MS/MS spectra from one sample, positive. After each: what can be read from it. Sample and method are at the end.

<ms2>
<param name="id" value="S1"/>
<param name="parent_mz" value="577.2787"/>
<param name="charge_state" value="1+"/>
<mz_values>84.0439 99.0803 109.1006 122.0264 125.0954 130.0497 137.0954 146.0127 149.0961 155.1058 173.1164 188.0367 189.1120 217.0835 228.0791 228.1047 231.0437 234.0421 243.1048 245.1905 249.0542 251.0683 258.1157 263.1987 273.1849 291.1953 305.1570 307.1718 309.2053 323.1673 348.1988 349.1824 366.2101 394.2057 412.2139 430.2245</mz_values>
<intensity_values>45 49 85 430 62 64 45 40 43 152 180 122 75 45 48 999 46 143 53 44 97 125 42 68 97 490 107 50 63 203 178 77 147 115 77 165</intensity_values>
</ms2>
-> Small ions: 173.1164 C9H17O3+, 155.1058 C9H15O2+, 130.0497 C5H8NO3+, 125.0954 C8H13O+, 109.1006 C8H13+. Formula: undetermined. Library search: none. tR 10.7 min.

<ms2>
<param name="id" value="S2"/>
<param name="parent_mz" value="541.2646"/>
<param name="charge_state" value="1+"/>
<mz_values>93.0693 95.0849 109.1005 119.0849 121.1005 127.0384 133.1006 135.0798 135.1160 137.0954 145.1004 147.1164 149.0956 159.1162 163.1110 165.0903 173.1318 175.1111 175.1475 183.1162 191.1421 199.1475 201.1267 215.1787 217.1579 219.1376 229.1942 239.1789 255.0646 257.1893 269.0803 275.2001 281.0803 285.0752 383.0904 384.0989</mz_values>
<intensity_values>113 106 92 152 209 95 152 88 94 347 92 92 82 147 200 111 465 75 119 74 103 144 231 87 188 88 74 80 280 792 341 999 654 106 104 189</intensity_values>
<assignment>"C7H9+" "C7H11+" "C8H13+" "C9H11+" "C9H13+" "C6H7O3+" "C10H13+" "C9H11O+" "C10H15+" "C9H13O+" "C11H13+" "C11H15+" "C10H13O+" "C12H15+" "C11H15O+" "C10H13O2+" "C13H17+" "C12H15O+" "C13H19+" "C14H15+" "C13H19O+" "C15H19+" "C14H17O+" "C16H23+" "C15H21O+" "C14H19O2+" "C17H25+" "C18H23+" "C15H11O4+" "C18H25O+" "C16H13O4+" "C18H27O2+" "C17H13O4+" "C16H13O5+" "" ""</assignment>
</ms2>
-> Ion formula probably C27H41O11+. Confidence 0.81. tR 10.7 min.

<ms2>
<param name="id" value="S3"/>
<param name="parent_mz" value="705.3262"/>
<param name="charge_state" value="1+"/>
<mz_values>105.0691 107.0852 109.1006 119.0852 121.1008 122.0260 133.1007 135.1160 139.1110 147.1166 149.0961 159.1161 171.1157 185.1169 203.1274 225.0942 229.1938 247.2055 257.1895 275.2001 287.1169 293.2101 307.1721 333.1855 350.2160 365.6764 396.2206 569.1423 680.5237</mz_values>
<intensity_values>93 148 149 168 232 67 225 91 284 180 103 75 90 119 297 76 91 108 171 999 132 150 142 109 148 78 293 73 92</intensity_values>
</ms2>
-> Small ions: 171.1157 C13H15+, 159.1161 C12H15+, 147.1166 C11H15+, 139.1110 C9H15O+, 135.1160 C10H15+, 133.1007 C10H13+, 121.1008 C9H13+, 119.0852 C9H11+, 109.1006 C8H13+, 107.0852 C8H11+, 105.0691 C8H9+. Formula: undetermined. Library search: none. tR 10.8 min.

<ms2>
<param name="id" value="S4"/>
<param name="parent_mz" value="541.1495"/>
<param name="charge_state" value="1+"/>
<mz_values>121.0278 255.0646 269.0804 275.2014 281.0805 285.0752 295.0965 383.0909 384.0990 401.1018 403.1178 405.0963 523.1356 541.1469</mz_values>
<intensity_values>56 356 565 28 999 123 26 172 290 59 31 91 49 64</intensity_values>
<assignment>"C7H5O2+" "C15H11O4+" "C16H13O4+" "" "C17H13O4+" "C16H13O5+" "" "" "" "" "" "" "C31H23O8+" "C31H25O9+ (precursor)"</assignment>
</ms2>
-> Ion formula probably C31H25O9+. This scan alone may not settle the call. Confidence 0.74. tR 10.7 min.

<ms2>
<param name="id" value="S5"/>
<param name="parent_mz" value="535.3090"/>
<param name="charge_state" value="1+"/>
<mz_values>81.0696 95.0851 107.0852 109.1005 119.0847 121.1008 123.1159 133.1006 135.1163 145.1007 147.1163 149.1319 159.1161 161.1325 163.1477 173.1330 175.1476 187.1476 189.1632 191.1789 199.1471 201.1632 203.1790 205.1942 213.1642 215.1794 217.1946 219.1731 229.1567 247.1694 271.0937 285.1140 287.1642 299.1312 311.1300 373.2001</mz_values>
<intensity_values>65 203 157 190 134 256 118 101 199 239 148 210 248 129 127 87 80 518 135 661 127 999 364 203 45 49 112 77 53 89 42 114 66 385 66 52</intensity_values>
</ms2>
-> Small ions: 163.1477 C12H19+, 159.1161 C12H15+, 149.1319 C11H17+, 147.1163 C11H15+, 145.1007 C11H13+, 135.1163 C10H15+, 133.1006 C10H13+, 123.1159 C9H15+, 121.1008 C9H13+, 119.0847 C9H11+, 109.1005 C8H13+, 107.0852 C8H11+, 95.0851 C7H11+, 81.0696 C6H9+. Formula: undetermined. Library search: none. tR 10.7 min.

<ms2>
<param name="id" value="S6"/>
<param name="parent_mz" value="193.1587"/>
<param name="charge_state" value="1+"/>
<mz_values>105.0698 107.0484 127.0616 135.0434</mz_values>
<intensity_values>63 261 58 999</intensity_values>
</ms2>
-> Ion formula probably C13H21O+. May be an in-source fragment. Some main peaks are unassigned, so the spectrum may be mixed. tR 10.8 min.

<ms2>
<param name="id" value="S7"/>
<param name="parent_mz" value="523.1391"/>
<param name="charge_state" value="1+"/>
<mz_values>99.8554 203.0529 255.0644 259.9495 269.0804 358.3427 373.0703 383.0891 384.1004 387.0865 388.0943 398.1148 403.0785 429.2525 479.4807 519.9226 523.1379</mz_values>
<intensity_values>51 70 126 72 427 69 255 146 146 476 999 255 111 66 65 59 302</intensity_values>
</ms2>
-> Ion formula probably C31H23O8+. Another ion of the same compound would help confirm this. tR 10.6 min.

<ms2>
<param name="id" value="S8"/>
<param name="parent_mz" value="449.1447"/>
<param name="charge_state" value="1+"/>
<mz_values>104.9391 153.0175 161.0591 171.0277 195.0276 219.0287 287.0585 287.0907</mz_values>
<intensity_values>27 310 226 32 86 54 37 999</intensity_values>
<assignment>"" "C7H5O4+" "C10H9O2+" "" "C9H7O5+" "C11H7O5+" "" "C16H15O5+"</assignment>
</ms2>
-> [M+H]+ of C22H24O10; probably Isosakuranin, COc1ccc(C2CC(=O)c3c(O)cc(OC4OC(CO)C(O)C(O)C4O)cc3O2)cc1 or a near isomer. Class: Flavonoids. Confidence 0.90. tR 10.7 min.
Ranked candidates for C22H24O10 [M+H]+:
0.10 Isosakuranin, COc1ccc(C2CC(=O)c3c(O)cc(OC4OC(CO)C(O)C(O)C4O)cc3O2)cc1
0.90 something else

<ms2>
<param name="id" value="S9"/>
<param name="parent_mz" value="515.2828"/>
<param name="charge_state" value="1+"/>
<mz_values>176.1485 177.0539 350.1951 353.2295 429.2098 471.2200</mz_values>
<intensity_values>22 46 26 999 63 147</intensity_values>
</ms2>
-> Ion C24H44NaO10+, likely [M+Na]+ of C24H44O10; structure open. tR 10.6 min.

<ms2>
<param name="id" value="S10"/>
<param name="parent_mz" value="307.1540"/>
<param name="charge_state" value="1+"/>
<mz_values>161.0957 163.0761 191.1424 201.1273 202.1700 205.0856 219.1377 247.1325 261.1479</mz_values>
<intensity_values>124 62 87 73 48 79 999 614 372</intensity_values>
<assignment>"C11H13O+" "" "C13H19O+" "C14H17O+" "" "C12H13O3+" "C14H19O2+" "C15H19O3+" "C16H21O3+"</assignment>
</ms2>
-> Ion C17H23O5+, likely [M+H]+ of C17H22O5; structure open. Confidence 0.85. tR 10.7 min.

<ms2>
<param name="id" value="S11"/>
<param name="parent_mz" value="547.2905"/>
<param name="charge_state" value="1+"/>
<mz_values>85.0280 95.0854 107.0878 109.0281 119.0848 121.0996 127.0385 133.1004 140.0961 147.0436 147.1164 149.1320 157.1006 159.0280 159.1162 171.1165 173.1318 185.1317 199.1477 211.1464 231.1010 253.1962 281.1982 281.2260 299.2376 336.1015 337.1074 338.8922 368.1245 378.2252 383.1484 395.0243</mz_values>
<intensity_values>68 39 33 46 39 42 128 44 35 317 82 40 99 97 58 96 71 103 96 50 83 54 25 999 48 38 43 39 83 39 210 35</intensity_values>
<assignment>"C4H5O2+" "" "" "C6H5O2+" "" "C9H13+" "C6H7O3+" "C10H13+" "" "C9H7O2+" "C11H15+" "C11H17+" "C12H13+" "C6H7O5+" "C12H15+" "C13H15+" "C13H17+" "C14H17+" "C15H19+" "C16H19+" "C14H15O3+" "" "" "C21H29+" "" "" "" "" "" "" "" ""</assignment>
</ms2>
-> Ion formula probably C30H43O9+. Class: Steroids and steroid derivatives. Confidence 0.78. tR 10.6 min.

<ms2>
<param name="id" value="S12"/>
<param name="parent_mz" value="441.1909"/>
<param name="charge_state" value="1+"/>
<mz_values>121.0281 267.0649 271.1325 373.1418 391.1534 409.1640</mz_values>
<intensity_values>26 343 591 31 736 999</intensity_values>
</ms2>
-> Ion C25H29O7+, likely [M+H]+ of C25H28O7; structure open. tR 10.7 min.

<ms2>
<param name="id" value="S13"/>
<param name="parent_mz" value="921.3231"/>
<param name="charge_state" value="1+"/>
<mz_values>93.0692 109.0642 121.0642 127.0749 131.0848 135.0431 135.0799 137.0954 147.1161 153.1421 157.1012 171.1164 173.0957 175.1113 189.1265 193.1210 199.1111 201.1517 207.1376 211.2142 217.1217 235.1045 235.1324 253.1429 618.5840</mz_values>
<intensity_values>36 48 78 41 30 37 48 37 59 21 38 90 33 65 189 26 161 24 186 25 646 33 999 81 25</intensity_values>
<assignment>"" "C7H9O+" "C8H9O+" "C7H11O2+" "" "" "C9H11O+" "" "C11H15+" "" "" "C13H15+" "" "C12H15O+" "C13H17O+" "" "C14H15O+" "" "C13H19O2+" "" "C14H17O2+" "" "C14H19O3+" "C14H21O4+" ""</assignment>
</ms2>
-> Ion formula probably C40H57O24+. Another ion of the same compound would help confirm this. Confidence 0.69. tR 10.6 min.

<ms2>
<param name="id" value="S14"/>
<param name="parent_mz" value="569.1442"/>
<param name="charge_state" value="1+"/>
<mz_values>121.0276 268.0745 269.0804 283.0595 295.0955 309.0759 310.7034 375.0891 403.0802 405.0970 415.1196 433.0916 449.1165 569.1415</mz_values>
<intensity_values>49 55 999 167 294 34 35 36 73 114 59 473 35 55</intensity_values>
<assignment>"C7H5O2+" "" "C16H13O4+" "C16H11O5+" "C18H15O4+" "" "" "" "C23H15O7+" "" "" "" "" "C32H25O10+ (precursor)"</assignment>
</ms2>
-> Ion formula probably C32H25O10+. Confidence 0.62. tR 10.8 min.

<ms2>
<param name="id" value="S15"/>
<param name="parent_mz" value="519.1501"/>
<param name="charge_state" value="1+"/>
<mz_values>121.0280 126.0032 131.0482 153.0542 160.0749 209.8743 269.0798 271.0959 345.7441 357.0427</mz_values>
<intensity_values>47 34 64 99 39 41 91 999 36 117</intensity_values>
<assignment>"C7H5O2+" "" "C9H7O+" "C8H9O3+" "" "" "C16H13O4+" "C16H15O4+" "" "C14H13O11+"</assignment>
</ms2>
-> Tentatively 6'-Malonyl-3-Glu Medicarpin (NMR), COc1ccc2c(c1)OC1c3ccc(OC4OC(COC(=O)CC(=O)O)C(O)C(O)C4O)cc3OCC21 or a related isomer (C25H26O12, [M+H]+). Class: Isoflavonoids. Confidence 0.52. tR 10.8 min.
Ranked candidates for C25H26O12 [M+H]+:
0.52 6'-Malonyl-3-Glu Medicarpin (NMR), COc1ccc2c(c1)OC1c3ccc(OC4OC(COC(=O)CC(=O)O)C(O)C(O)C4O)cc3OCC21
0.48 something else

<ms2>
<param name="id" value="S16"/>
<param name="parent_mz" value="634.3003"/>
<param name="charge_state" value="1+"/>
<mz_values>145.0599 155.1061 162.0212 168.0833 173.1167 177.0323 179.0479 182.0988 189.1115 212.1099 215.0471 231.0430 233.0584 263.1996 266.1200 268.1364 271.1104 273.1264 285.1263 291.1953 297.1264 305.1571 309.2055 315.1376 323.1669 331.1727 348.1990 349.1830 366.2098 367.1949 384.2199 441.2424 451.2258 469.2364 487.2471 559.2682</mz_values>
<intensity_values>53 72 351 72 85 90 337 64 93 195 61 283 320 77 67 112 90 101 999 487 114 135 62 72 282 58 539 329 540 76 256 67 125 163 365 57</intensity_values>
<assignment>"C5H9N2O3+" "C9H15O2+" "C5H8NO3S+" "C9H14NS+" "C9H17O3+" "" "" "C10H16NS+" "C9H17O4+" "C11H18NOS+" "C8H11N2O3S+" "" "" "C17H27O2+" "C14H20NO2S+" "" "" "" "" "" "" "" "C18H29O4+" "C10H23N2O9+" "C18H27O3S+" "" "" "" "C16H32NO8+" "C16H31O9+" "" "C18H37N2O10+" "C19H35N2O10+" "C19H37N2O11+" "C26H37N3O4S+•" ""</assignment>
</ms2>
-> Ion formula probably C28H48N3O11S+. Confidence 0.73. tR 10.6 min.

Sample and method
Source: Sorghum bicolor
MS platform: Orbitrap Fusion
Strain: accession PI56
Material: root
Method: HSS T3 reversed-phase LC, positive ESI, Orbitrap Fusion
Data set: Sorghum Root Metabolomics
